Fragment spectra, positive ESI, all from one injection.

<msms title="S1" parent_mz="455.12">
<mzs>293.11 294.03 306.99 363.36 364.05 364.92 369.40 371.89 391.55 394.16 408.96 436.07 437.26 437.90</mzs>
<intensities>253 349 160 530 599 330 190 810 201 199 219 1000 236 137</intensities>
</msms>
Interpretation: Ion formula probably C18H24NaO12+. This spectrum alone may not be enough to confirm it. Retention time: 391 s. Collision energy 35.

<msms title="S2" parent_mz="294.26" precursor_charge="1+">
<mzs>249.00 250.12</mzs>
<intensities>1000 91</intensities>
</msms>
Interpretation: Ion formula probably C15H36NO4+. This spectrum alone may not be enough to confirm it. Retention time: 764 s. Collision energy 35.

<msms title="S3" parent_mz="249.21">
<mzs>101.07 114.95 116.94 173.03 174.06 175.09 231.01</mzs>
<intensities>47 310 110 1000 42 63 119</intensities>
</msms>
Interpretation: Ion formula probably C13H29O4+. This spectrum alone may not be enough to confirm it. Retention time: 771 s. Collision energy 35.

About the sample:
Organism listed for the study: Arabidopsis thaliana
MS platform: LTQ-FT (Thermo Fisher Scientific)
Sample: ecotype: T87; organism: Arabidopsis thaliana; tissue: culture cell
Data set: Arabidopsis thaliana T87 culture cell metabolite analysis
